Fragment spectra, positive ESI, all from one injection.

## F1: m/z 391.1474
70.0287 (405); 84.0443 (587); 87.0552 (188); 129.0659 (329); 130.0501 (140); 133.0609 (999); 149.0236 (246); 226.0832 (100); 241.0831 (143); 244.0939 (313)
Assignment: [M+H]+ of C14H22N4O9; a weak lead is Asp-Gln-Glu, NC(=O)CCC(NC(=O)C(N)CC(=O)O)C(=O)NC(CCC(=O)O)C(=O)O or something close to it. Confidence 0.51. RT = 60 s.
Peak formulas, by exact mass: 70.0287 C3H4NO+; 84.0443 C4H6NO+; 87.0552 C3H7N2O+; 129.0659 C5H9N2O2+; 130.0501 C5H8NO3+; 133.0609 C4H9N2O3+; 149.0236 C8H5O3+; 244.0939 C11H16O6+•

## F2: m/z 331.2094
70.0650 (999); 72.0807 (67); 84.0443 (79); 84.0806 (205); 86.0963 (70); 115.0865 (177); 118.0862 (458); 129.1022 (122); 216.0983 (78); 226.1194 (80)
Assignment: Best ion formula, uncertain: C13H27N6O4+. Confidence 0.61. RT = 50 s.
Peak formulas, by exact mass: 70.0650 C4H8N+; 72.0807 C4H10N+; 84.0443 C4H6NO+; 84.0806 C5H10N+; 86.0963 C5H12N+; 115.0865 C5H11N2O+; 118.0862 C5H12NO2+; 129.1022 C6H13N2O+; 216.0983 C8H14N3O4+ (C5H13N3 lost); 226.1194 C10H16N3O3+ (C3H11N3O lost)

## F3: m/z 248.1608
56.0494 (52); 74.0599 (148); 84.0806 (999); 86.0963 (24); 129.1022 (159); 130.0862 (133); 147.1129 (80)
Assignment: Likely Thr-Lys, CC(O)C(N)C(=O)NC(CCCCN)C(=O)O or a close isomer (C10H21N3O4, [M+H]+). Likely class: Carboxylic acids and derivatives. Confidence 0.73. RT = 43 s.
Peak formulas, by exact mass: 56.0494 C3H6N+ (C7H16N2O4 lost); 74.0599 C3H8NO+ (C7H14N2O3 lost); 84.0806 C5H10N+ (C5H12N2O4 lost); 129.1022 C6H13N2O+ (C4H9NO3 lost); 130.0862 C6H12NO2+ (C4H10N2O2 lost); 147.1129 C6H15N2O2+ (C4H7NO2 lost)
Chance of each structure for C10H21N3O4 [M+H]+: Thr-Lys, CC(O)C(N)C(=O)NC(CCCCN)C(=O)O, p=0.73; something else, p=0.27

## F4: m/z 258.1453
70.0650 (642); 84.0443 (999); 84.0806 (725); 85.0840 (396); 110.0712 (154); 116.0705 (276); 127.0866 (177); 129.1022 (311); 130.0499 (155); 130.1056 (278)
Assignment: Best ion formula, uncertain: C11H20N3O4+. Confidence 0.65. RT = 51 s.
Peak formulas, by exact mass: 70.0650 C4H8N+ (C7H12N2O4 lost); 84.0443 C4H6NO+ (C7H14N2O3 lost); 84.0806 C5H10N+ (C6H10N2O4 lost); 110.0712 C5H8N3+ (C6H12O4 lost); 116.0705 C5H10NO2+ (C6H10N2O2 lost); 127.0866 C6H11N2O+ (C5H9NO3 lost); 129.1022 C6H13N2O+ (C5H7NO3 lost); 130.0499 C5H8NO3+ (C6H12N2O lost)
Chance of each structure: PyroGlu-Lys, NCCCCC(NC(=O)C1CCC(=O)N1)C(=O)O as [M+H]+, p=0.15; H-Glu-Lys-OH, NCCCCC(NC(=O)C(N)CCC(=O)O)C(=O)O as [M+H-H2O]+, p=0.04; something else, p=0.81

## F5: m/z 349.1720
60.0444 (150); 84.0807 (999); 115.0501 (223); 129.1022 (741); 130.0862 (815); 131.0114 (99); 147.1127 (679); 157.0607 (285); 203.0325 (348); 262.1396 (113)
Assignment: [M+H]+ of C13H24N4O7; a weak lead is aspartylseryllysine, NCCCCC(NC(=O)C(CO)NC(=O)C(N)CC(=O)O)C(=O)O or something close to it. Likely class: Polypeptides. Confidence 0.51. RT = 44 s.
Peak formulas, by exact mass: 60.0444 C2H6NO+; 84.0807 C5H10N+; 115.0501 C4H7N2O2+; 129.1022 C6H13N2O+; 130.0862 C6H12NO2+; 147.1127 C6H15N2O2+; 157.0607 C6H9N2O3+ (C7H16N2O4 lost); 262.1396 C10H20N3O5+ (C3H5NO2 lost)
Chance of each structure for C13H24N4O7 [M+H]+: Ser-Asp-Lys, NCCCCC(NC(=O)C(CC(=O)O)NC(=O)C(N)CO)C(=O)O, p=0.30; aspartylseryllysine, NCCCCC(NC(=O)C(CO)NC(=O)C(N)CC(=O)O)C(=O)O, p=0.05; something else, p=0.65

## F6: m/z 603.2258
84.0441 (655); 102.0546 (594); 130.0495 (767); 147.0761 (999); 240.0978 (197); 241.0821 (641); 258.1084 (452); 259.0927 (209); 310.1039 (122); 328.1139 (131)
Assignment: C23H35N6O13+; most likely C23H34N6O13 as [M+H]+. No structure assigned. Confidence 0.75. RT = 71 s.
Peak formulas, by exact mass: 84.0441 C4H6NO+; 102.0546 C4H8NO2+; 130.0495 C5H8NO3+; 147.0761 C5H11N2O3+; 240.0978 C10H14N3O4+; 241.0821 C10H13N2O5+; 258.1084 C10H16N3O5+; 310.1039 C13H16N3O6+; 328.1139 C13H18N3O7+

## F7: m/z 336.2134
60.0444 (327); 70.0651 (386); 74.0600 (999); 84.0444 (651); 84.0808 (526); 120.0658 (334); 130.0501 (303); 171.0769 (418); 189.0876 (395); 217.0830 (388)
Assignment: Best ion formula, uncertain: C14H30N3O6+. Confidence 0.60. RT = 52 s.
Peak formulas, by exact mass: 60.0444 C2H6NO+; 70.0651 C4H8N+; 74.0600 C3H8NO+; 84.0444 C4H6NO+; 84.0808 C5H10N+; 120.0658 C4H10NO3+; 130.0501 C5H8NO3+; 171.0769 C7H11N2O3+ (C7H19NO3 lost); 189.0876 C7H13N2O4+ (C7H17NO2 lost)

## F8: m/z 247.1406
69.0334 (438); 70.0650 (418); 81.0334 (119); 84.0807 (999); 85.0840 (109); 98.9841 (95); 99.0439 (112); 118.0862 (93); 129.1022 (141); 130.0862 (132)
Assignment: Best ion formula, uncertain: C9H19N4O4+. The call may need more than this one scan. Confidence 0.65. RT = 50 s.
Peak formulas, by exact mass: 69.0334 C4H5O+ (C5H14N4O3 lost); 70.0650 C4H8N+ (C5H11N3O4 lost); 81.0334 C5H5O+ (C4H14N4O3 lost); 84.0807 C5H10N+ (C4H9N3O4 lost); 99.0439 C5H7O2+ (C4H12N4O2 lost); 118.0862 C5H12NO2+ (C4H7N3O2 lost); 129.1022 C6H13N2O+ (C3H6N2O3 lost); 130.0862 C6H12NO2+ (C3H7N3O2 lost)

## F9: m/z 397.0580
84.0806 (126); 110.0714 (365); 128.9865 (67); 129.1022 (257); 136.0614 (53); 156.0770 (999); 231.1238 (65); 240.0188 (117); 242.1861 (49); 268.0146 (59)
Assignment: Fragments with one fitting formula: 129.1022 C6H13N2O+, 110.0714 C5H8N3+, 84.0806 C5H10N+. Often a marker: 110.0714 (histidine immonium); isomers are possible. Formula candidates: C15H15Cl2N6O3+, score 0.13. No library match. RT = 61 s

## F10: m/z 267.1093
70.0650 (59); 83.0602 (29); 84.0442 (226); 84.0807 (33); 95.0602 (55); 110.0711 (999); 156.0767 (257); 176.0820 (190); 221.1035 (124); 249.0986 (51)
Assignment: [M+H]+ of C11H14N4O4; a weak lead is O=C1CCC(C(=O)NC(Cc2cnc[nH]2)C(=O)O)N1 or something close to it. Likely class: Carboxylic acids and derivatives. Confidence 0.63. RT = 51 s.
Peak formulas, by exact mass: 70.0650 C4H8N+ (C7H7N3O4 lost); 84.0442 C4H6NO+ (C7H9N3O3 lost); 95.0602 C5H7N2+ (C6H8N2O4 lost); 110.0711 C5H8N3+ (C6H7NO4 lost); 156.0767 C6H10N3O2+ (C5H5NO2 lost); 176.0820 C9H10N3O+ (C2H5NO3 lost); 221.1035 C10H13N4O2+ (CH2O2 lost); 249.0986 C11H13N4O3+ (H2O lost)
Chance of each structure for C11H14N4O4 [M+H]+: O=C1CCC(C(=O)NC(Cc2cnc[nH]2)C(=O)O)N1, p=0.63; something else, p=0.37

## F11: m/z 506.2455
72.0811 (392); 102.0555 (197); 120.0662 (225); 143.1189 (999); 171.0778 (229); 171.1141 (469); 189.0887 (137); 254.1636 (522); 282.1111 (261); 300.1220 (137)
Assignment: C20H36N5O10+; most likely C20H35N5O10 as [M+H]+. No structure assigned. RT = 73 s

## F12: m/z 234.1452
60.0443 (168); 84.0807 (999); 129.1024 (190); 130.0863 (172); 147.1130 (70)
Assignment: Likely Seryl-lysine, NCCCCC(NC(=O)C(N)CO)C(=O)O or a close isomer (C9H19N3O4, [M+H]+). Likely class: Carboxylic acids and derivatives. Confidence 0.78. RT = 44 s.
Peak formulas, by exact mass: 60.0443 C2H6NO+ (C7H14N2O3 lost); 84.0807 C5H10N+ (C4H10N2O4 lost); 129.1024 C6H13N2O+ (C3H7NO3 lost); 130.0863 C6H12NO2+ (C3H8N2O2 lost); 147.1130 C6H15N2O2+ (C3H5NO2 lost)
Chance of each structure for C9H19N3O4 [M+H]+: Seryl-lysine, NCCCCC(NC(=O)C(N)CO)C(=O)O, p=0.78; something else, p=0.22

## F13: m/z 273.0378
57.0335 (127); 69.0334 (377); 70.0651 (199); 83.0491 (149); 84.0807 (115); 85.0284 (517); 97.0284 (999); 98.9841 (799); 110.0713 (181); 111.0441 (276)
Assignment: Fragments with one fitting formula: 111.0441 C6H7O2+, 110.0713 C5H8N3+, 97.0284 C5H5O2+, 85.0284 C4H5O2+, 83.0491 C5H7O+, 70.0651 C4H8N+, 69.0334 C4H5O+, 57.0335 C3H5O+. Often a marker: 110.0713 (histidine immonium), 70.0651 (proline immonium); isomers are possible. Formula: undetermined. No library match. RT = 49 s

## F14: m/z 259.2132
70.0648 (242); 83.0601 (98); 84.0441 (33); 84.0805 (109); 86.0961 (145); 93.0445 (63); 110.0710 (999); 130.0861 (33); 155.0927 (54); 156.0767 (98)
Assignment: Best ion formula, uncertain: C12H27N4O2+. This ion alone may not settle the call. Confidence 0.69. RT = 44 s.
Peak formulas, by exact mass: 70.0648 C4H8N+ (C8H19N3O2 lost); 83.0601 C4H7N2+ (C8H20N2O2 lost); 84.0805 C5H10N+ (C7H17N3O2 lost); 86.0961 C5H12N+ (C7H15N3O2 lost); 93.0445 C5H5N2+ (C7H22N2O2 lost); 110.0710 C5H8N3+ (C7H19NO2 lost)

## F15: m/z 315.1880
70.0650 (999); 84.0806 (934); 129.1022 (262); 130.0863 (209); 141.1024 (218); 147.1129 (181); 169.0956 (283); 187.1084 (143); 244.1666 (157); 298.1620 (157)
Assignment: Neutral losses: NH3 to 298.1620. Fragments with one fitting formula: 147.1129 C6H15N2O2+, 130.0863 C6H12NO2+, 129.1022 C6H13N2O+, 84.0806 C5H10N+, 70.0650 C4H8N+. Often a marker: 84.0806 (lysine or pipecolate immonium), 70.0650 (proline immonium); isomers are possible. Formula candidates: C19H27N2S+, score 0.15. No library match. RT = 44 s

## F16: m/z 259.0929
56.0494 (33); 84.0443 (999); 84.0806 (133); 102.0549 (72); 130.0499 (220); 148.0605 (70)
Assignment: [M+H-H2O]+ of C10H16N2O7; a weak lead is Glu-glu, NC(CCC(=O)O)C(=O)NC(CCC(=O)O)C(=O)O or something close to it. Likely class: Carboxylic acids and derivatives. Confidence 0.52. RT = 59 s.
Peak formulas, by exact mass: 84.0443 C4H6NO+ (C6H9NO5 lost); 84.0806 C5H10N+ (C5H5NO6 lost); 102.0549 C4H8NO2+ (C6H7NO4 lost); 130.0499 C5H8NO3+ (C5H7NO3 lost); 148.0605 C5H10NO4+ (C5H5NO2 lost)
Chance of each structure: Glu-glu, NC(CCC(=O)O)C(=O)NC(CCC(=O)O)C(=O)O as [M+H-H2O]+, p=0.52; PyroGlu-Glu, O=C(O)CCC(NC(=O)C1CCC(=O)N1)C(=O)O as [M+H]+, p=0.17; .gamma.-Glutamyl-L-glutamic Acid, NC(CCC(=O)NC(CCC(=O)O)C(=O)O)C(=O)O as [M+H-H2O]+, p=0.08; something else, p=0.23

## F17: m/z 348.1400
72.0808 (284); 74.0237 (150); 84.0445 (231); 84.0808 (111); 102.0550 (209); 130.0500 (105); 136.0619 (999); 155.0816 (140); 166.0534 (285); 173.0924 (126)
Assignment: Fragments with one fitting formula: 173.0924 C7H13N2O3+, 155.0816 C7H11N2O2+, 136.0619 C5H6N5+, 130.0500 C5H8NO3+, 102.0550 C4H8NO2+, 84.0808 C5H10N+, 84.0445 C4H6NO+, 74.0237 C2H4NO2+, 72.0808 C4H10N+. Often a marker: 136.0619 (protonated adenine), 84.0445 (glutamate or glutamine fragment); isomers are possible. Formula: undetermined. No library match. RT = 53 s

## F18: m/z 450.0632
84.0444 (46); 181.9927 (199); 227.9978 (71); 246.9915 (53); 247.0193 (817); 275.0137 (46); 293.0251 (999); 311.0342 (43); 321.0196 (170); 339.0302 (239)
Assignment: Neutral losses: C5H7NO3 to 321.0196. Formula candidates: C14H16N3O14+, score 0.48. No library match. RT = 58 s

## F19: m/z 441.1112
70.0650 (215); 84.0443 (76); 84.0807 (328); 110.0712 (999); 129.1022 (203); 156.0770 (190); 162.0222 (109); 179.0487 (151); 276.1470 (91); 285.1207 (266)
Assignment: Fragments with one fitting formula: 129.1022 C6H13N2O+, 110.0712 C5H8N3+, 84.0807 C5H10N+, 84.0443 C4H6NO+, 70.0650 C4H8N+. Often a marker: 110.0712 (histidine immonium), 84.0807 (lysine or pipecolate immonium), 70.0650 (proline immonium); isomers are possible. Formula: undetermined. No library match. RT = 66 s

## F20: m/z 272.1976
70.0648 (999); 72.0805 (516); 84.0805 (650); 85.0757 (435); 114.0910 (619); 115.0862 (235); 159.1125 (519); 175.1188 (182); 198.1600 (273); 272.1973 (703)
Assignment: Best ion formula, uncertain: C13H26N3O3+. This ion alone may not settle the call. Confidence 0.66. RT = 70 s.
Peak formulas, by exact mass: 70.0648 C4H8N+; 72.0805 C4H10N+; 84.0805 C5H10N+ (C8H16N2O3 lost); 85.0757 C4H9N2+ (C9H17NO3 lost); 114.0910 C6H12NO+ (C7H14N2O2 lost); 115.0862 C5H11N2O+ (C8H15NO2 lost); 159.1125 C7H15N2O2+ (C6H11NO lost); 198.1600 C10H20N3O+ (C3H6O2 lost); 272.1973 C13H26N3O3+ precursor

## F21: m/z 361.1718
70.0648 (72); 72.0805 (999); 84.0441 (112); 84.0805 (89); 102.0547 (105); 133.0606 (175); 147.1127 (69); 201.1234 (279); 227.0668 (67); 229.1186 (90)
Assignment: [M+H]+ of C14H24N4O7; a weak lead is Val-Glu-Asn, CC(C)C(N)C(=O)NC(CCC(=O)O)C(=O)NC(CC(N)=O)C(=O)O or something close to it. Confidence 0.52. RT = 64 s.
Peak formulas, by exact mass: 70.0648 C4H8N+; 72.0805 C4H10N+; 84.0441 C4H6NO+; 84.0805 C5H10N+; 102.0547 C4H8NO2+; 133.0606 C4H9N2O3+; 147.1127 C6H15N2O2+; 201.1234 C9H17N2O3+ (C5H8N2O4 lost); 227.0668 C9H11N2O5+ (C5H14N2O2 lost); 229.1186 C10H17N2O4+ (C4H8N2O3 lost)
Chance of each structure for C14H24N4O7 [M+H]+: Val-Glu-Asn, CC(C)C(N)C(=O)NC(CCC(=O)O)C(=O)NC(CC(N)=O)C(=O)O, p=0.15; something else, p=0.85

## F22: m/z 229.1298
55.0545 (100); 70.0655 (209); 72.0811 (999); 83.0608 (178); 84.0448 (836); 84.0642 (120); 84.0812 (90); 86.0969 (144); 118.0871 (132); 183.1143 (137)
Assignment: C9H17N4O3+; most likely C9H16N4O3 as [M+H]+. No structure assigned. Confidence 0.81. RT = 70 s.
Peak formulas, by exact mass: 55.0545 C4H7+ (C5H10N4O3 lost); 70.0655 C4H8N+ (C5H9N3O3 lost); 72.0811 C4H10N+ (C5H7N3O3 lost); 83.0608 C4H7N2+ (C5H10N2O3 lost); 84.0448 C4H6NO+ (C5H11N3O2 lost); 84.0812 C5H10N+ (C4H7N3O3 lost); 86.0969 C5H12N+ (C4H5N3O3 lost); 118.0871 C5H12NO2+ (C4H5N3O lost)
Chance of each structure for C9H16N4O3 [M+H]+: CC(C)C(NC(=O)CCCN=[N+]=[N-])C(=O)O (in silico), p=0.16; something else, p=0.84

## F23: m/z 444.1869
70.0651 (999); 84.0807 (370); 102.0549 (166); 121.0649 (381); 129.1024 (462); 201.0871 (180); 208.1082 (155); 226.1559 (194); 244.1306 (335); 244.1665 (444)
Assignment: Fragments with one fitting formula: 129.1024 C6H13N2O+, 121.0649 C8H9O+, 102.0549 C4H8NO2+, 84.0807 C5H10N+, 70.0651 C4H8N+. Often a marker: 84.0807 (lysine or pipecolate immonium), 70.0651 (proline immonium); isomers are possible. Formula: undetermined. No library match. RT = 72 s

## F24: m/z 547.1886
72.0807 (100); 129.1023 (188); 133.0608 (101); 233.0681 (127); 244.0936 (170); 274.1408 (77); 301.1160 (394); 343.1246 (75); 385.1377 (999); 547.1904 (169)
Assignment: Fragments with one fitting formula: 129.1023 C6H13N2O+, 72.0807 C4H10N+. Formula: undetermined. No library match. RT = 71 s

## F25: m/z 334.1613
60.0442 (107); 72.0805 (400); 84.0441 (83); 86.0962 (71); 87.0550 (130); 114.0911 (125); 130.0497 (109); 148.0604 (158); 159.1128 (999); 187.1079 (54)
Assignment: [M+H]+ of C13H23N3O7; a weak lead is Ser-Val-Glu, CC(C)C(NC(=O)C(N)CO)C(=O)NC(CCC(=O)O)C(=O)O or something close to it. Likely class: Polypeptides. Confidence 0.58. RT = 68 s.
Peak formulas, by exact mass: 60.0442 C2H6NO+; 72.0805 C4H10N+; 84.0441 C4H6NO+; 86.0962 C5H12N+; 87.0550 C3H7N2O+; 114.0911 C6H12NO+; 130.0497 C5H8NO3+; 148.0604 C5H10NO4+ (C8H14N2O3 lost); 159.1128 C7H15N2O2+ (C6H9NO5 lost); 187.1079 C8H15N2O3+ (C5H9NO4 lost)
Chance of each structure for C13H23N3O7 [M+H]+: Ser-Val-Glu, CC(C)C(NC(=O)C(N)CO)C(=O)NC(CCC(=O)O)C(=O)O, p=0.58; something else, p=0.42

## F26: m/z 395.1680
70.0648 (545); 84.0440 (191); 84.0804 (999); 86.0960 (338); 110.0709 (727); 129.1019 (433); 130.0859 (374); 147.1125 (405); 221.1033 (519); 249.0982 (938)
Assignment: Fragments with one fitting formula: 147.1125 C6H15N2O2+, 110.0709 C5H8N3+, 86.0960 C5H12N+, 84.0804 C5H10N+, 84.0440 C4H6NO+, 70.0648 C4H8N+. Often a marker: 110.0709 (histidine immonium), 86.0960 (leucine or isoleucine immonium), 84.0804 (lysine or pipecolate immonium); isomers are possible. Formula candidates: C16H23N6O6+, score 0.39. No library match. RT = 65 s

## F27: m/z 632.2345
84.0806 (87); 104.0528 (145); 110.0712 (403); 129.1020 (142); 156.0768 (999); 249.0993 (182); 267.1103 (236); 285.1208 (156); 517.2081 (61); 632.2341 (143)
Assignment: Fragments with one fitting formula: 156.0768 C6H10N3O2+, 129.1020 C6H13N2O+, 110.0712 C5H8N3+, 84.0806 C5H10N+. Often a marker: 110.0712 (histidine immonium); isomers are possible. Formula: undetermined. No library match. RT = 72 s

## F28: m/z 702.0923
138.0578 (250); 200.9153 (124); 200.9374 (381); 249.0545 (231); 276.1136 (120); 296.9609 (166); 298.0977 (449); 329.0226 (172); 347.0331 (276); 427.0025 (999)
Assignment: Best ion formula, uncertain: C20H31N3NaO19P2+. Confidence 0.56. RT = 56 s.
Chance of each structure for C20H31N3O19P2 [M+Na]+: UDP-N-acetylmuramic acid, CC(=O)NC1C(OP(=O)(O)OP(=O)(O)OCC2OC(n3ccc(=O)[nH]c3=O)C(O)C2O)OC(CO)C(O)C1OC(C)C(=O)O, p=0.46; something else, p=0.54

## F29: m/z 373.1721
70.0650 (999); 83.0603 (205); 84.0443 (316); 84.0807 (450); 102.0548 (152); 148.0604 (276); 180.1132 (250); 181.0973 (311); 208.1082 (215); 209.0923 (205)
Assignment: [M+H]+ of C15H24N4O7; a weak lead is Gln-Pro-Glu, NC(=O)CCC(N)C(=O)N1CCCC1C(=O)NC(CCC(=O)O)C(=O)O or something close to it. Confidence 0.50. RT = 52 s.
Peak formulas, by exact mass: 70.0650 C4H8N+; 83.0603 C4H7N2+; 84.0443 C4H6NO+; 84.0807 C5H10N+; 102.0548 C4H8NO2+; 148.0604 C5H10NO4+; 180.1132 C9H14N3O+ (C6H11NO6 lost); 181.0973 C9H13N2O2+ (C6H12N2O5 lost); 208.1082 C10H14N3O2+ (C5H11NO5 lost); 209.0923 C10H13N2O3+ (C5H12N2O4 lost)
Chance of each structure for C15H24N4O7 [M+H]+: Gln-Pro-Glu, NC(=O)CCC(N)C(=O)N1CCCC1C(=O)NC(CCC(=O)O)C(=O)O, p=0.20; something else, p=0.80

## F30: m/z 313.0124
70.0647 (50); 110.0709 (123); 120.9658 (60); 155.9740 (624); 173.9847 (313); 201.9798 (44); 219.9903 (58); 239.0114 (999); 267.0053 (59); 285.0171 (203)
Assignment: Neutral losses: CO to 285.0171, C2H2O3 to 239.0114. Fragments with one fitting formula: 110.0709 C5H8N3+. Formula: undetermined. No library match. RT = 58 s

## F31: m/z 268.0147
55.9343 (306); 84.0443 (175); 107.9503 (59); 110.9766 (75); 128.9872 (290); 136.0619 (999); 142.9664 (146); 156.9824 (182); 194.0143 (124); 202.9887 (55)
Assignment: Reads as inorganic or metal-containing ion. Confidence 0.65. RT = 60 s

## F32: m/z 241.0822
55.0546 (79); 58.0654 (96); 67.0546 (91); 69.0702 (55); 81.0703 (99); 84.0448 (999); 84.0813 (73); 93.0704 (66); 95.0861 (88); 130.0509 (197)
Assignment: Best ion formula, uncertain: C10H13N2O5+. This ion alone may not settle the call. Confidence 0.71. RT = 70 s.
Peak formulas, by exact mass: 55.0546 C4H7+ (C6H6N2O5 lost); 58.0654 C3H8N+ (C7H5NO5 lost); 67.0546 C5H7+ (C5H6N2O5 lost); 69.0702 C5H9+ (C5H4N2O5 lost); 81.0703 C6H9+ (C4H4N2O5 lost); 84.0448 C4H6NO+ (C6H7NO4 lost); 84.0813 C5H10N+ (C5H3NO5 lost); 93.0704 C7H9+ (C3H4N2O5 lost); 95.0861 C7H11+ (C3H2N2O5 lost)

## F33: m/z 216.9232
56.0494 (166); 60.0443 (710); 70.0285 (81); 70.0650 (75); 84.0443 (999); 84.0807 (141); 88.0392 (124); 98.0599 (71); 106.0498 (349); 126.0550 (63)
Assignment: Formula: undetermined. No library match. RT = 48 s

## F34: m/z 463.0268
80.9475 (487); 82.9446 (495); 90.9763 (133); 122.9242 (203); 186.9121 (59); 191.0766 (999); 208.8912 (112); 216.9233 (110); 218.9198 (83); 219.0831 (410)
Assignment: Reads as inorganic or metal-containing ion. Confidence 0.80. RT = 47 s

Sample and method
Source: Escherichia coli
MS platform: Orbitrap ID-X
This injection: medium: LB; method: Orbitrap ID-X LC-MS/MS; extract: methanol pellet extraction
Project: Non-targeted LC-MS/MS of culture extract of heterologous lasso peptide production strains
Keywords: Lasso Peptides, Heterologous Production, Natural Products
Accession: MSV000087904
